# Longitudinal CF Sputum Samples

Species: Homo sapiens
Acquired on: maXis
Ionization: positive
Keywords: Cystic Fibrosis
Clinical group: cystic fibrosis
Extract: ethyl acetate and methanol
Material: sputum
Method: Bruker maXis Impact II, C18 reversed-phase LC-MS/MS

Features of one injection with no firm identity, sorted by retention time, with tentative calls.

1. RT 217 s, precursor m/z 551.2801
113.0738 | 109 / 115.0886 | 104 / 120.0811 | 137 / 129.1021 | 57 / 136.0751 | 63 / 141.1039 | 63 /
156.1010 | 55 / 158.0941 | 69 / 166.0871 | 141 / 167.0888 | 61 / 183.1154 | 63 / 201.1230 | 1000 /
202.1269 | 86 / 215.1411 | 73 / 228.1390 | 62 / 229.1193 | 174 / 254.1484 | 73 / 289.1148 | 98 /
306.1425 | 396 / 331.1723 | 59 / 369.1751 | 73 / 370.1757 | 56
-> Likely formula C25H38N6O8 ([M+H]+, ion C25H39N6O8+). Confidence 0.79.
Peak formulas, by exact mass: 120.0811 C8H10N+ | 129.1021 C6H13N2O+ | 136.0751 C8H10NO+ | 156.1010 C8H14NO2+ | 183.1154 C14H15+ | 201.1230 C9H17N2O3+ | 229.1193 C11H13N6+ | 254.1484 C12H20N3O3+ | 331.1723 C12H23N6O5+ | 369.1751 C16H25N4O6+ | 370.1757 C20H24N3O4+

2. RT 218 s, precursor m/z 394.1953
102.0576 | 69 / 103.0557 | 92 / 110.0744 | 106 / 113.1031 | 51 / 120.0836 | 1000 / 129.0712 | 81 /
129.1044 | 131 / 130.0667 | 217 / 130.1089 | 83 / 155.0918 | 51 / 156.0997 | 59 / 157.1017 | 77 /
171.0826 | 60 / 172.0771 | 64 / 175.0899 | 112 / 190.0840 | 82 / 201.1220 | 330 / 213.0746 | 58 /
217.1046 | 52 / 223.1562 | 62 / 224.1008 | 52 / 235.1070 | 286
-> Ion formula probably C19H28N3O6+. Some main peaks are unassigned, so the spectrum may be mixed.

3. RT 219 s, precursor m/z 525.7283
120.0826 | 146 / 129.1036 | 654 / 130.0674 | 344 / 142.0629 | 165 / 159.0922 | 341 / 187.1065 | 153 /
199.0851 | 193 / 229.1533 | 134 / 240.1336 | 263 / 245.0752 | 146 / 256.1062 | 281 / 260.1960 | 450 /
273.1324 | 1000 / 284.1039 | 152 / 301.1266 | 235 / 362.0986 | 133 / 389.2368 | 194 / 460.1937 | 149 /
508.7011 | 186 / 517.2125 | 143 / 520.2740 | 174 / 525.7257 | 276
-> Mass differences fit NH3 to 508.7011. No confident formula. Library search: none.

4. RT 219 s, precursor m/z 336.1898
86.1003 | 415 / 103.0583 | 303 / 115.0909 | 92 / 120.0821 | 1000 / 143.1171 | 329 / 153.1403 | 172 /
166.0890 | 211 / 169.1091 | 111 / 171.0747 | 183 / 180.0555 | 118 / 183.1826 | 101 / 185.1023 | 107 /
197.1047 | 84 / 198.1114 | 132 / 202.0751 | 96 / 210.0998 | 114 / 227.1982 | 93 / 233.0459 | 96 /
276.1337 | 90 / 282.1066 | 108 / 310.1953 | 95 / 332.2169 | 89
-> Ion formula probably C17H26N3O4+.

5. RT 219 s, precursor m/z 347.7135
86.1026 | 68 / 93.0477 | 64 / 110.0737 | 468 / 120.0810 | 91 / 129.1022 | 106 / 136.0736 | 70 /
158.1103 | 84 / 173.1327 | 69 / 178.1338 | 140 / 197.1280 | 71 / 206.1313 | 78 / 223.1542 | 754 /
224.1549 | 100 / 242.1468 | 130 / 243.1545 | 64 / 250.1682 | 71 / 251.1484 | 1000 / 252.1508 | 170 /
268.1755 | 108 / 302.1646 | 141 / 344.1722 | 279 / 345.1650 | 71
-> Fragments with one fitting formula: 129.1022 C6H13N2O+, 120.0810 C8H10N+. No confident formula. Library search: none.

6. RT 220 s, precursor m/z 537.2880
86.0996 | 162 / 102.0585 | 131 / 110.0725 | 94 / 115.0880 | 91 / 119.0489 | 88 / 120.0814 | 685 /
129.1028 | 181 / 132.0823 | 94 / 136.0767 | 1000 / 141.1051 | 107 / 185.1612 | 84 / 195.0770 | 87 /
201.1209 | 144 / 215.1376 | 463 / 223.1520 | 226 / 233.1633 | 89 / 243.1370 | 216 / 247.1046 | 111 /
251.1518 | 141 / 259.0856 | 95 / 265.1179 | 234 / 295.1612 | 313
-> Likely formula C26H40N4O8 ([M+H]+, ion C26H41N4O8+). Class: Polypeptides. Confidence 0.94.
Peak formulas, by exact mass: 119.0489 C8H7O+ | 120.0814 C8H10N+ | 129.1028 C6H13N2O+ | 195.0770 C9H11N2O3+ | 215.1376 C10H19N2O3+ | 233.1633 C14H21N2O+ | 243.1370 C16H19O2+ | 251.1518 C14H21NO3+• | 259.0856 C17H11N2O+ | 265.1179 C13H17N2O4+ | 295.1612 C10H23N4O6+

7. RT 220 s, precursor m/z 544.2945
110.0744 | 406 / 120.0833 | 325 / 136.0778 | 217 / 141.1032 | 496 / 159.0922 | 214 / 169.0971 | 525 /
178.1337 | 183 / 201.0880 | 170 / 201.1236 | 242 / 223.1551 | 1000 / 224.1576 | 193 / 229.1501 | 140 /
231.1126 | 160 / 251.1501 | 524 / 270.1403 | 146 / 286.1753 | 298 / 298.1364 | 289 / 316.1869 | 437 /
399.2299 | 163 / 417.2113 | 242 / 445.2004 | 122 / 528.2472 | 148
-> Ion formula probably C24H42N5O9+. This scan alone may not settle the call. Confidence 0.74.
Peak formulas, by exact mass: 159.0922 C10H11N2+ | 169.0971 C8H13N2O2+ | 178.1337 C10H16N3+ | 201.0880 C11H11N3O+• | 201.1236 C9H17N2O3+ | 223.1551 C11H19N4O+ | 231.1126 C13H15N2O2+ | 251.1501 C12H19N4O2+ | 270.1403 C7H20N5O6+ | 286.1753 C13H24N3O4+ | 316.1869 C14H26N3O5+

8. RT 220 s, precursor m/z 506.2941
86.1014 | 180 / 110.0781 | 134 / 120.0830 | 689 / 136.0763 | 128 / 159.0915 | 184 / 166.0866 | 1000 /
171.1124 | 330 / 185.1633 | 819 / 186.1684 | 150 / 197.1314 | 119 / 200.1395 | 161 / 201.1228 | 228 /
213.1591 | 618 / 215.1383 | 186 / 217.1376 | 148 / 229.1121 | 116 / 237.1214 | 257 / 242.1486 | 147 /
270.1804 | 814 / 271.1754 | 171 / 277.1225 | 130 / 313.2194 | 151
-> Likely formula C25H39N5O6 ([M+H]+, ion C25H40N5O6+). Class: Polypeptides. Confidence 0.84.
Peak formulas, by exact mass: 136.0763 C8H10NO+ | 159.0915 C10H11N2+ | 166.0866 C9H12NO2+ | 171.1124 C8H15N2O2+ | 197.1314 C15H17+ | 200.1395 C9H18N3O2+ | 201.1228 C9H17N2O3+ | 213.1591 C11H21N2O2+ | 215.1383 C10H19N2O3+ | 242.1486 C11H20N3O3+ | 270.1804 C13H24N3O3+ | 271.1754 C12H23N4O3+ | 277.1225 C19H17O2+

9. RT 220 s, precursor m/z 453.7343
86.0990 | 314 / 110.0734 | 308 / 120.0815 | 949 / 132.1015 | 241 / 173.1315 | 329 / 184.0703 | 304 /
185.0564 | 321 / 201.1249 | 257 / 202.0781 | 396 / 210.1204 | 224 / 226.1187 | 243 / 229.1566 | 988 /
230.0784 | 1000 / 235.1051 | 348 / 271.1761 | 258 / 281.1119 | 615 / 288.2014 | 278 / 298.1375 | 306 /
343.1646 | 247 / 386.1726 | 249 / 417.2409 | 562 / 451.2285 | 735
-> Fragments with one fitting formula: 173.1315 C13H17+. No confident formula. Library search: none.

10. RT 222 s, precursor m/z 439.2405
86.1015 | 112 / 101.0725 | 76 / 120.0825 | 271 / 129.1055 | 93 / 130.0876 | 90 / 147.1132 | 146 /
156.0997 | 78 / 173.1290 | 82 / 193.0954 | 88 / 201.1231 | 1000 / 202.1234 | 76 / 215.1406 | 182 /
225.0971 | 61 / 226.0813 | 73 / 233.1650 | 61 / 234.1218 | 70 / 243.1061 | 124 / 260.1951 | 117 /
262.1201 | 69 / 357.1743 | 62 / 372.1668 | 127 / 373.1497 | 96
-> Ion formula probably C22H35N2O7+. This scan alone may not settle the call. Confidence 0.63.
Peak formulas, by exact mass: 147.1132 C6H15N2O2+ | 201.1231 C9H17N2O3+ | 225.0971 C8H17O7+ | 233.1650 C14H21N2O+

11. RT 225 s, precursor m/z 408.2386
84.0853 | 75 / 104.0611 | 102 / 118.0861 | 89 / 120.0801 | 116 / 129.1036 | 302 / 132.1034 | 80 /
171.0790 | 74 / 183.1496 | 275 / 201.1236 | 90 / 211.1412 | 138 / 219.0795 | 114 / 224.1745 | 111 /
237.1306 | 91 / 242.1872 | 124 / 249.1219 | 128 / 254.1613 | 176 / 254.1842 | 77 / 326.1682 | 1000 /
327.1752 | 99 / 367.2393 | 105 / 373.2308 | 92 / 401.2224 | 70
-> Fragments with one fitting formula: 120.0801 C8H10N+, 118.0861 C5H12NO2+. No confident formula. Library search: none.

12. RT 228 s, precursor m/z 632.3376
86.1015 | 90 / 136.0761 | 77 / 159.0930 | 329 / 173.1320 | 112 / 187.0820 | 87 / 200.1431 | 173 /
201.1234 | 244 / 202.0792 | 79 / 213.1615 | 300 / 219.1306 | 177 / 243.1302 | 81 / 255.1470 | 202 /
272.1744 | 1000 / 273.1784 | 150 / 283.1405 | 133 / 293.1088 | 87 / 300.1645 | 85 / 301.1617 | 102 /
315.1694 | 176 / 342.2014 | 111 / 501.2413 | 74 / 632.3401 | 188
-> Ion formula probably C30H46N7O8+. Confidence 0.72.
Peak formulas, by exact mass: 136.0761 C8H10NO+ | 173.1320 C13H17+ | 187.0820 C6H11N4O3+ | 200.1431 C14H18N+ | 201.1234 C9H17N2O3+ | 243.1302 C6H19N4O6+ | 272.1744 C16H22N3O+ | 293.1088 C9H17N4O7+ | 301.1617 C11H21N6O4+ | 315.1694 C18H23N2O3+ | 632.3401 precursor

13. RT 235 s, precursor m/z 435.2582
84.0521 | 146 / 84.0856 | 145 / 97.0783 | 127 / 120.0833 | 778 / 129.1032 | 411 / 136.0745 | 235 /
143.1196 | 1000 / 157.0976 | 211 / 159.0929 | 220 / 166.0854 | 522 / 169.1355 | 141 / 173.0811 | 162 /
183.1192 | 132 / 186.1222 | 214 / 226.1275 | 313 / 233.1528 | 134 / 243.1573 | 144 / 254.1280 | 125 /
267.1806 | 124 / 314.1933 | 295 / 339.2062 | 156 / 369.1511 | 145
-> Ion formula probably C22H35N4O5+.

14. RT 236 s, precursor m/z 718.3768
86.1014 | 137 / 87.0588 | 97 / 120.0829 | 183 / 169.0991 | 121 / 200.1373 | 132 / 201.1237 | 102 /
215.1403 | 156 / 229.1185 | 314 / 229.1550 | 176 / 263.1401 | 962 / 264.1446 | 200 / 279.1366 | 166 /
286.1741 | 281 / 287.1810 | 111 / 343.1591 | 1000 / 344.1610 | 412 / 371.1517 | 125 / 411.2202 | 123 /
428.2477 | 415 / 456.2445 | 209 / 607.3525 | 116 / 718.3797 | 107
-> Likely formula C34H51N7O10 ([M+H]+, ion C34H52N7O10+). Confidence 0.89.
Peak formulas, by exact mass: 201.1237 C9H17N2O3+ | 215.1403 C13H17N3+• | 229.1550 C11H21N2O3+ | 263.1401 C17H17N3+• | 279.1366 C19H19O2+ | 287.1810 C11H23N6O3+ | 456.2445 C20H34N5O7+ | 718.3797 precursor

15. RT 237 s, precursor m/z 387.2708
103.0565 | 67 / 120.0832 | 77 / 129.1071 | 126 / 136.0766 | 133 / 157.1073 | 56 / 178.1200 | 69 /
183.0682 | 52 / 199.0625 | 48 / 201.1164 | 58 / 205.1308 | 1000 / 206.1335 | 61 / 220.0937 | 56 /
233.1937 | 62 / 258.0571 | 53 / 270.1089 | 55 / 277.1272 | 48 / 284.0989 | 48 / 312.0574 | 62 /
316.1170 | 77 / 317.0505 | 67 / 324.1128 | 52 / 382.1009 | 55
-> The ion is C20H36N4NaO2+. This scan alone may not settle the call. Confidence 0.93.
Peak formulas, by exact mass: 157.1073 C6H13N4O+ | 178.1200 C9H17NNaO+ | 205.1308 C10H18N2NaO+
